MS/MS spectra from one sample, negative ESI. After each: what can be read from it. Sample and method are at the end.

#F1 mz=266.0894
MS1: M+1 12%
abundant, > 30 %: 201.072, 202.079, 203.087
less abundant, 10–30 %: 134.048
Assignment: Tentative composition C10H12N5O4-. Much of the strong signal is not assigned to this ion. tR 2.6 min. Collision energy 50.

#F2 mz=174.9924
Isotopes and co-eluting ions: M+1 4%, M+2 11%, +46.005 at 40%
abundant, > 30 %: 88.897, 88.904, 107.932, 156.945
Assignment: Likely inorganic or metal-containing ion. Estimated probability 0.65. tR 2.6 min. Collision energy 40.

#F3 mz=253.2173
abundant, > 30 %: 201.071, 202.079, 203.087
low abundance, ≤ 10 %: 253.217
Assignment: C16H29O2-; most likely C16H30O2 as [M-H]-. No structure assigned. Much of the strong signal is not assigned to this ion. The spectrum may be mixed. tR 2.6 min. Collision energy 40.

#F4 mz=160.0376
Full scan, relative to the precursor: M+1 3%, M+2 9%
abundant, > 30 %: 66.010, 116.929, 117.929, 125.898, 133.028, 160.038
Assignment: C5H2N7-; most likely C5H3N7 as [M-H]-. No structure assigned. tR 2.6 min. Collision energy 40.

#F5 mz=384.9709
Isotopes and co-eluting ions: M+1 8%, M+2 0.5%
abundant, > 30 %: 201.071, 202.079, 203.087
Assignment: Tentative formulas, best first: C16H11Cl2O5S- (79% of fragment height). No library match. tR 2.7 min. Collision energy 40.

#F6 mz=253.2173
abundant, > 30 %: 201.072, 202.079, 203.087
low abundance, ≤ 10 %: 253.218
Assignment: C16H29O2-; most likely C16H30O2 as [M-H]-. No structure assigned. Much of the strong signal is not assigned to this ion. The spectrum may be mixed. tR 2.7 min. Collision energy 40.

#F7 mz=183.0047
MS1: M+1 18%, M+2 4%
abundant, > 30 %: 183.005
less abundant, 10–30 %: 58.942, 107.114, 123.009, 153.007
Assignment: Composition C6H3N2O5-; not identified further. tR 2.7 min. Collision energy 40.

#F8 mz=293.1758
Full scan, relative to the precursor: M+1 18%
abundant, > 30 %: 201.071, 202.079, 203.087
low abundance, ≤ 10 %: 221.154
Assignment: Tentative composition C17H25O4-. Much of the strong signal is not assigned to this ion. tR 2.7 min. Collision energy 40.

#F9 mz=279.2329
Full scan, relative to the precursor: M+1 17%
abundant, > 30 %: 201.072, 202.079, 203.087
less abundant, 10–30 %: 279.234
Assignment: Tentative composition C18H31O2-. Much of the strong signal is not assigned to this ion. tR 2.8 min. Collision energy 40.

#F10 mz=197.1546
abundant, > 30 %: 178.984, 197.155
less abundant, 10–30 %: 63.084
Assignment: Composition C12H21O2-; not identified further. A better scan would help confirm this. Much of the strong signal is not assigned to this ion. The spectrum may be mixed. tR 2.8 min. Collision energy 40.

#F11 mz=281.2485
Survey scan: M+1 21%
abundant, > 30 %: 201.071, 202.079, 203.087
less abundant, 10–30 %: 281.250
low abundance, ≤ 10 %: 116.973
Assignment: Composition C18H33O2-; not identified further. Much of the strong signal is not assigned to this ion. tR 2.8 min. Collision energy 40.

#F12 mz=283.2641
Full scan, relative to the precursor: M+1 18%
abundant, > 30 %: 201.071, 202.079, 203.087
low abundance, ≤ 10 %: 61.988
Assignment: Composition C18H35O2-; not identified further. Much of the strong signal is not assigned to this ion. tR 2.8 min. Collision energy 40.

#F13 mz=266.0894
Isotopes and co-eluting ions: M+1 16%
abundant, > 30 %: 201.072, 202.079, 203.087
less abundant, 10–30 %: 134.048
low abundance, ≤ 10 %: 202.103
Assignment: Tentative composition C10H12N5O4-. Much of the strong signal is not assigned to this ion. tR 2.8 min. Collision energy 50.

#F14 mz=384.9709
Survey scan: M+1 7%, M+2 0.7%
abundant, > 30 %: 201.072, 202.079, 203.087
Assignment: Tentative formulas, best first: C16H11Cl2O5S- (88% of fragment height). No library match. tR 2.8 min. Collision energy 40.

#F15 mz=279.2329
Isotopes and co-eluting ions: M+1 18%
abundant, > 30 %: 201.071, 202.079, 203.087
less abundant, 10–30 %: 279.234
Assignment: Tentative composition C18H31O2-. Much of the strong signal is not assigned to this ion. tR 2.8 min. Collision energy 40.

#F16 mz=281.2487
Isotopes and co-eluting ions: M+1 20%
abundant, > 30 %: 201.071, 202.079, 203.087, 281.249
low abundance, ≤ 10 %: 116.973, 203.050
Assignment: Composition C18H33O2-; not identified further. Much of the strong signal is not assigned to this ion. tR 2.9 min. Collision energy 40.

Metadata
MS platform: Thermo Orbitrap Exploris 120
Method: QC scan range m/z 150-400
Run type: pooled QC
This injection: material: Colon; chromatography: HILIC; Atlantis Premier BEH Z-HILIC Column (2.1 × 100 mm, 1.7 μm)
Title: Untargeted metabolomics of the colon tissues from TIGARf/f mice and TIGARf/fVil1-Cre mice
